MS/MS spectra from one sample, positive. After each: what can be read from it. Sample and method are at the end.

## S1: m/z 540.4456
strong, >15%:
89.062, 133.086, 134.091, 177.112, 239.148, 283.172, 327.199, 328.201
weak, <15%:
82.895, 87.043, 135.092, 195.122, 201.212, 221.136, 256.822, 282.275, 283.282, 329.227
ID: Best ion formula, uncertain: C28H62NO8+. Estimated probability 0.58. RT = 8.4 min

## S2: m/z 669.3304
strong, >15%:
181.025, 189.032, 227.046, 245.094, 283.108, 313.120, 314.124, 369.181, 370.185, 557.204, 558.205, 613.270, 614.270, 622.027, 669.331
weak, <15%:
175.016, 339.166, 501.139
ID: Mass differences fit C4H8 to 613.270. No confident formula. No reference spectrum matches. RT = 8.5 min

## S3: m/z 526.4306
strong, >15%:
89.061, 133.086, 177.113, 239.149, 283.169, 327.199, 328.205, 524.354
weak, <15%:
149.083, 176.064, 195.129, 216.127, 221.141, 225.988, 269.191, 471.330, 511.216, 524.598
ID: Ion C27H60NO8+, likely [M+NH4]+ of C27H56O8; structure open. This scan alone may not settle the call. Estimated probability 0.92. RT = 8.2 min.
Possible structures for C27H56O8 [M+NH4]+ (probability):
17% CCCCCCCCCCCCCOCCOCCOCCOCCOCCOCCOCCO
9% CCCCCCCCCCCC(C)OCCOCCOCCOCCOCCOCCOCCO (in silico)
74% something else

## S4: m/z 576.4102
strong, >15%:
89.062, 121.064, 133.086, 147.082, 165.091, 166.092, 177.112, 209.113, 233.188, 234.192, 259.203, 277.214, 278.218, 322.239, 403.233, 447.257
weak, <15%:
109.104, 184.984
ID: Best ion formula, uncertain: C30H58NO9+. Estimated probability 0.58. RT = 7.7 min.
Possible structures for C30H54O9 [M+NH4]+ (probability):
7% CCCCCCCCc1ccc(OCCOCCOCCOCCOCCOCCOCCOCCO)cc1
3% CCCCCCCCc1ccccc1OCCOCCOCCOCCOCCOCCOCCOCCO
90% something else

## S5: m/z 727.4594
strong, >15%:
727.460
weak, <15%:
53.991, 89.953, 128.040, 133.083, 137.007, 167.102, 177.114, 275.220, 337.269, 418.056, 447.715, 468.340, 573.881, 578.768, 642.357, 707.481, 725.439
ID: The ion is C37H68NaO12+. Another ion of the same compound would help confirm this. RT = 7.9 min

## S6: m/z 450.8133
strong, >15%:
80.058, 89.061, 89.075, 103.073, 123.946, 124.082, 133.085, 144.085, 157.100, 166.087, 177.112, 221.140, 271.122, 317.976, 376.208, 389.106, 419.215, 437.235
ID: Low-mass fragments fit 89.061 C4H9O2+. No confident formula. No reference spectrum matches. RT = 8.1 min

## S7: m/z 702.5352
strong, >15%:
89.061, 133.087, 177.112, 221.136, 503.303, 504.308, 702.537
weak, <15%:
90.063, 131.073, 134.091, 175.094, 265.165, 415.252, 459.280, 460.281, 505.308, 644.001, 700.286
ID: Best ion formula, uncertain: C35H76NO12+. Estimated probability 0.63. RT = 8.2 min.
Possible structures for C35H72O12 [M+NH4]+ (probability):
26% CCCCCCCCCCCCCOCCOCCOCCOCCOCCOCCOCCOCCOCCOCCOCCO
4% CCCCCCCCCCCC(C)OCCOCCOCCOCCOCCOCCOCCOCCOCCOCCOCCO (in silico)
70% something else

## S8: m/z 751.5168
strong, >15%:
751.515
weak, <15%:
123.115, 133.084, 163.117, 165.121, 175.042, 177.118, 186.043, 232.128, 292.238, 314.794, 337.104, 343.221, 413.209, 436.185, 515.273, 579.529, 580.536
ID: Best ion formula, uncertain: C37H76NaO13+. Another ion of the same compound would help confirm this. RT = 8.2 min

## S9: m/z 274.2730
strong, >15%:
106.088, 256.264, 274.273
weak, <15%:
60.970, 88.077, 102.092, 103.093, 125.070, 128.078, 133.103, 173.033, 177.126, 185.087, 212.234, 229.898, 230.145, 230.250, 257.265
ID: Mass differences fit H2O to 256.264. Best ion formula, uncertain: C16H36NO2+. RT = 6.4 min

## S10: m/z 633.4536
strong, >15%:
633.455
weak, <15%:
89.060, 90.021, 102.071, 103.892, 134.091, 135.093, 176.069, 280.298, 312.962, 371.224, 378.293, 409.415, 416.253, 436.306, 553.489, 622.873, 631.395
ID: Best ion formula, uncertain: C32H66NaO10+. Another ion of the same compound would help confirm this. RT = 8.4 min

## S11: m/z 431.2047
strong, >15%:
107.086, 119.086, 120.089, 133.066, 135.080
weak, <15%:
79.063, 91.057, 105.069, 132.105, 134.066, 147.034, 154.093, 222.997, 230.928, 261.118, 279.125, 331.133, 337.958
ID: Best ion formula, uncertain: C24H31O7+. Estimated probability 0.58. RT = 6.9 min

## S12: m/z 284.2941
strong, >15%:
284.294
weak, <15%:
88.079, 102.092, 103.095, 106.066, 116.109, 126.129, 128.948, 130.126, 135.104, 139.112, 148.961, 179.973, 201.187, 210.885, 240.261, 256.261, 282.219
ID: Best ion formula, uncertain: C18H38NO+. This scan alone may not settle the call. RT = 8.6 min

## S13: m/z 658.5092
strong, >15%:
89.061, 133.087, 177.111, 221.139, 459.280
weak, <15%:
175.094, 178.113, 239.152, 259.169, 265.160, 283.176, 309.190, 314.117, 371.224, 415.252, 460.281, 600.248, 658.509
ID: Ion C33H72NO11+, likely [M+NH4]+ of C33H68O11; structure open. Class: Organooxygen compounds. Estimated probability 0.73. RT = 8.2 min.
Possible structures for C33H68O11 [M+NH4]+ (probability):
18% CCCCCCCCCCCC(C)OCCOCCOCCOCCOCCOCCOCCOCCOCCOCCO
11% C13-Alcohol-10-ethoxylate, CCCCCCCCCCCCCOCCOCCOCCOCCOCCOCCOCCOCCOCCOCCO
71% something else

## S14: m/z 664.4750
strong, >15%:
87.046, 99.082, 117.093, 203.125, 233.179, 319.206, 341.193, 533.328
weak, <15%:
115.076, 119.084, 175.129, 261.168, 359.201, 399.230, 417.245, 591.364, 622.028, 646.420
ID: Low-mass fragments fit 87.046 C4H7O2+. No confident formula. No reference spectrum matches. RT = 9.0 min

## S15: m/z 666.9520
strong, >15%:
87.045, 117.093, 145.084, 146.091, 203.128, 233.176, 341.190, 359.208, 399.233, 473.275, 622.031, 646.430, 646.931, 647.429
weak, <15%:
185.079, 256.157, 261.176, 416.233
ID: Low-mass fragments fit 117.093 C6H13O2+, 87.045 C4H7O2+. No confident formula. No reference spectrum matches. RT = 9.0 min

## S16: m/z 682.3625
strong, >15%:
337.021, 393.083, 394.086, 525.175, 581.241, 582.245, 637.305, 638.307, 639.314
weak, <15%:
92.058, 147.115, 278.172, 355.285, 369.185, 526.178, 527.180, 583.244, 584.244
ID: Mass differences fit C2H7N to 637.305. No confident formula. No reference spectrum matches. RT = 8.5 min

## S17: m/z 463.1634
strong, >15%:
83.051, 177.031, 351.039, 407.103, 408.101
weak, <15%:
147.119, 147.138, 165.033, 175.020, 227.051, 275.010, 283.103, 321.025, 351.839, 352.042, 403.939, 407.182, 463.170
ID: Mass differences fit C4H8 to 407.103, C6H12O6 to 283.103. Low-mass fragments fit 147.138 C8H19O2+. No confident formula. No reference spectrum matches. RT = 7.3 min

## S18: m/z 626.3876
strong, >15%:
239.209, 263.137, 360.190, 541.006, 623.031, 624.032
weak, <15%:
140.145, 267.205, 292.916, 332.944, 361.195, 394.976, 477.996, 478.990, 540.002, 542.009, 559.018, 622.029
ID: Best ion formula, uncertain: C34H52N5O6+. Some main peaks are unassigned, so the spectrum may be mixed. RT = 6.3 min

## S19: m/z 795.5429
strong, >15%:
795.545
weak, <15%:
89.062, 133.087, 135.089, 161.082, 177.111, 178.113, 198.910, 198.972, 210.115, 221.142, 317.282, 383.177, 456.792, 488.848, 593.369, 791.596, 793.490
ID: Low-mass fragments fit 89.062 C4H9O2+. No confident formula. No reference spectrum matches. RT = 8.1 min

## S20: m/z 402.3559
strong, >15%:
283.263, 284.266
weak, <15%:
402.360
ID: Tentatively 2-hexadecanoyloxyethyl-bis(2-hydroxyethyl)-methylazanium, CCCCCCCCCCCCCCCC(=O)OCC[N+](C)(CCO)CCO or a related isomer (C23H48NO4, [M]+). This scan alone may not settle the call. Estimated probability 0.64. RT = 7.6 min.
Possible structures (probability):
64% 2-hexadecanoyloxyethyl-bis(2-hydroxyethyl)-methylazanium, CCCCCCCCCCCCCCCC(=O)OCC[N+](C)(CCO)CCO as [M]+
3% 2-[2-[2-(methylamino)ethoxy]ethoxy]ethyl hexadecanoate, CCCCCCCCCCCCCCCC(=O)OCCOCCOCCNC as [M+H]+
33% something else

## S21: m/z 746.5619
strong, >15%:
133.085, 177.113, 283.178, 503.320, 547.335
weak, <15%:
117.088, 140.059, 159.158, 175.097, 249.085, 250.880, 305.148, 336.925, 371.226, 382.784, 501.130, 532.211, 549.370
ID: Ion C37H80NO13+, likely [M+NH4]+ of C37H76O13; structure open. RT = 8.2 min

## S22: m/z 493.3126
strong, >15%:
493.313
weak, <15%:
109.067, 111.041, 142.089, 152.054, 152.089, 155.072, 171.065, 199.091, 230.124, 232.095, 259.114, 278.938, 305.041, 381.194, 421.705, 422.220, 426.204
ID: Best ion formula, uncertain: C26H46NaO7+. This spectrum alone may not be enough to confirm it. RT = 7.7 min

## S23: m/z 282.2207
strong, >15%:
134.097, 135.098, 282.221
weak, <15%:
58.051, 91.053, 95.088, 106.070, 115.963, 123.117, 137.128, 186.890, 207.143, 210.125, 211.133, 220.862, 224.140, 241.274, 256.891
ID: [M+H]+ of C20H27N, probably DBDPA, CC(C)(C)c1ccc(Nc2ccc(C(C)(C)C)cc2)cc1. Class: Benzene and substituted derivatives. Estimated probability 0.70. RT = 8.5 min.
Possible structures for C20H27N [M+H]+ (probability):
70% DBDPA, CC(C)(C)c1ccc(Nc2ccc(C(C)(C)C)cc2)cc1
30% something else

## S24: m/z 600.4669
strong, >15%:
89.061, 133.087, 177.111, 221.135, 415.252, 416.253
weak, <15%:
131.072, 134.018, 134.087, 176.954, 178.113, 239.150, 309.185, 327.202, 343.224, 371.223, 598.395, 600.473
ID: Likely Polidocanol, CCCCCCCCCCCCOCCOCCOCCOCCOCCOCCOCCOCCOCCO or a close isomer (C30H62O10, [M+NH4]+). Class: Organooxygen compounds. Estimated probability 0.70. RT = 8.0 min.
Possible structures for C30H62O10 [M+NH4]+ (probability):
70% Polidocanol, CCCCCCCCCCCCOCCOCCOCCOCCOCCOCCOCCOCCOCCO
30% something else

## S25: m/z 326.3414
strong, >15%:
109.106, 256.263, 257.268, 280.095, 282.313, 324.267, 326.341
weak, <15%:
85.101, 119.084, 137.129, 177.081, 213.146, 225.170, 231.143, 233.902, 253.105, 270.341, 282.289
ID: Best ion formula, uncertain: C21H44NO+. Some main peaks are unassigned, so the spectrum may be mixed. RT = 8.9 min

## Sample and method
Organism: Staphylococcus aureus
Acquired on: maxis
Preparation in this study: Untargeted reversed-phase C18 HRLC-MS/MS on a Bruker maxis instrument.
This injection: medium: RPMI
Data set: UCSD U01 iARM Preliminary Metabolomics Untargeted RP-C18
